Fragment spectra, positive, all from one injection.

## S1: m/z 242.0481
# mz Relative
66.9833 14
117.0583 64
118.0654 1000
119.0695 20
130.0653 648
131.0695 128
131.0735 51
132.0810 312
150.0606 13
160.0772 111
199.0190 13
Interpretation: Main product ions: 132.0810 C9H10N+, 130.0653 C9H8N+, 118.0654 C8H8N+. Ion C10H12NO4S+, likely [M+H]+ of C10H11NO4S; structure open. (p = 0.81). Elutes at 5.2 min.
Possible structures for C10H11NO4S [M+H]+ (probability): O=S(=O)(O)C(O)Cc1c[nH]c2ccccc12: 0.46; other: 0.54

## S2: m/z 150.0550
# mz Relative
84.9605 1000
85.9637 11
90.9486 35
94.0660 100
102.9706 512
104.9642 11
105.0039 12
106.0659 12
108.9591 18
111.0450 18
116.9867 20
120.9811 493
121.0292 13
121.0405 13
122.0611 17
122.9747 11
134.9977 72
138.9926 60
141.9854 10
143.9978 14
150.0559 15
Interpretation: Composition C8H8NO2+; not identified further. Some main peaks are unassigned, so the spectrum may be mixed. Elutes at 5.8 min.

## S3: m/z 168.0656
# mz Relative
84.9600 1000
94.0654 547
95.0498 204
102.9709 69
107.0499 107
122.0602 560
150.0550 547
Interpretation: Mass differences fit H2O to 150.0550, CH2O2 to 122.0602, C2H2O3 to 94.0654. Composition C8H10NO3+; not identified further. This ion alone may not settle the call. (p = 0.91). Elutes at 5.8 min.

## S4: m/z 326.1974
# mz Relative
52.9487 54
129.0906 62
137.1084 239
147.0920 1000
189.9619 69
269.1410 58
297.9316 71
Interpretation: By mass alone: 147.0920 C9H11N2+. Formula candidates: C18H24N5O+, score 0.24. Elutes at 6.1 min.

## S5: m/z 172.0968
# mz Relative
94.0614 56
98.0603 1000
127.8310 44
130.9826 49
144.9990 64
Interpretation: Ion C8H14NO3+, likely [M+H]+ of C8H13NO3; structure open. (p = 0.90). Elutes at 6.2 min.

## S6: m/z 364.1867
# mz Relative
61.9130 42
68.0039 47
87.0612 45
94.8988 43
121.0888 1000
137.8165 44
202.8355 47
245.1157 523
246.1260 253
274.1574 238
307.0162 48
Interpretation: Formula candidates: C18H26N3O5+, score 0.35. Elutes at 6.4 min.

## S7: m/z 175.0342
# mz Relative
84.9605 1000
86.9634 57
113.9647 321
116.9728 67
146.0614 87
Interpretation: Likely inorganic or metal-containing ion. (p = 0.65). Elutes at 6.4 min.

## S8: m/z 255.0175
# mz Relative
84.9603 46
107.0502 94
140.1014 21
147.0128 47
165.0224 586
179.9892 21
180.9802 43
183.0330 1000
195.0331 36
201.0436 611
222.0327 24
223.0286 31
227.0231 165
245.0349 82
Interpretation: Likely calcium adduct ion: CaC10H10NO3Na+. (p = 0.53). Elutes at 6.6 min.

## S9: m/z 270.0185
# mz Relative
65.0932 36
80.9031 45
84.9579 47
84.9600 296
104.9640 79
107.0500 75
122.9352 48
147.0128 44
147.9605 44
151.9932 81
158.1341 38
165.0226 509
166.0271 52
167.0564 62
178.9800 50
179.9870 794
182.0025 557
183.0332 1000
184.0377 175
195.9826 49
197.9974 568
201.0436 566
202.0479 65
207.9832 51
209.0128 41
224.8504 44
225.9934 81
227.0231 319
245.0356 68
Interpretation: Likely calcium adduct ion: CaC7H15O6Cl+. (p = 0.62). Elutes at 6.6 min.

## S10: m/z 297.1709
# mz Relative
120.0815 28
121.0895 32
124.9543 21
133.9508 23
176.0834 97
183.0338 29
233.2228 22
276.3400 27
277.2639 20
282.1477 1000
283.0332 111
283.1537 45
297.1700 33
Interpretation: Formula candidates: C17H21N4O+, score 0.45. Elutes at 6.7 min.

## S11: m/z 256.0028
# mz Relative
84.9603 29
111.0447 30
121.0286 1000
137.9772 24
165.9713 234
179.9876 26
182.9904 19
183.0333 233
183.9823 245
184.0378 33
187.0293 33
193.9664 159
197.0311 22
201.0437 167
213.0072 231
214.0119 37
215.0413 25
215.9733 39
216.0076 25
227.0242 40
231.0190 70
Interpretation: Likely calcium adduct ion: CaC6H13O6Cl+. (p = 0.61). Elutes at 6.7 min.

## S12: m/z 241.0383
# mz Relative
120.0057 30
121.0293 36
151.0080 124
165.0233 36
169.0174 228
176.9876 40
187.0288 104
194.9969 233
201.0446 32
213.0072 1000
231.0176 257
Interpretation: Likely metal adduct ion. (p = 0.73). Elutes at 6.7 min.

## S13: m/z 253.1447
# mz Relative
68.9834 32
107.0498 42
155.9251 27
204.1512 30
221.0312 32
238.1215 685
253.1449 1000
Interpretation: Likely Neutral Red Base, Cc1cc2nc3ccc(N(C)C)cc3nc2cc1N (C15H16N4, [M+H]+). (p = 0.70). Elutes at 6.7 min.
Possible structures for C15H16N4 [M+H]+ (probability): Neutral Red Base, Cc1cc2nc3ccc(N(C)C)cc3nc2cc1N: 0.70; other: 0.30

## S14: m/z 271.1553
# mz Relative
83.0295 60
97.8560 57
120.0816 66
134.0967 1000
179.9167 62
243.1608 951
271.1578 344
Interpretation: Mass differences fit CO to 243.1608. Formula candidates: C15H19N4O+, score 0.87. The first would be C15H18N4O as [M+H]+. Assuming C15H19N4O+: main product ions: 243.1608 C14H19N4+, 134.0967 C9H12N+, 120.0816 C8H10N+. Elutes at 7.1 min.

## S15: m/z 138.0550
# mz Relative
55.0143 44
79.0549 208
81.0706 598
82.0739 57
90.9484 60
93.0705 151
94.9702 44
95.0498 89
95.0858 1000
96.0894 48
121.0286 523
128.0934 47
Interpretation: Mass differences fit NH3 to 121.0286. Main product ions: 121.0286 C7H5O2+, 79.0549 C6H7+. Composition C7H8NO2+; not identified further. Some main peaks are unassigned, so the spectrum may be mixed. Elutes at 7.2 min.

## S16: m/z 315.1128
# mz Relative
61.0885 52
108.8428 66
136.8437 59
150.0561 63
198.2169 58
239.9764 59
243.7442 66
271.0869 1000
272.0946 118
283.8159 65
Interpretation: Fragments: 271.0869 C18H11N2O+, 150.0561 C8H8NO2+. Best ion formula, uncertain: C20H15N2O2+. (p = 0.73). Elutes at 7.3 min.
Possible structures for C20H15N2O2 [M]+ (probability): COc1ccc2c(c1)n1c(=O)c3cccc4cccc(c43)c1[n+]2C: 0.20; other: 0.80

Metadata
Mass spectrometer: Thermo Fusion
Sample: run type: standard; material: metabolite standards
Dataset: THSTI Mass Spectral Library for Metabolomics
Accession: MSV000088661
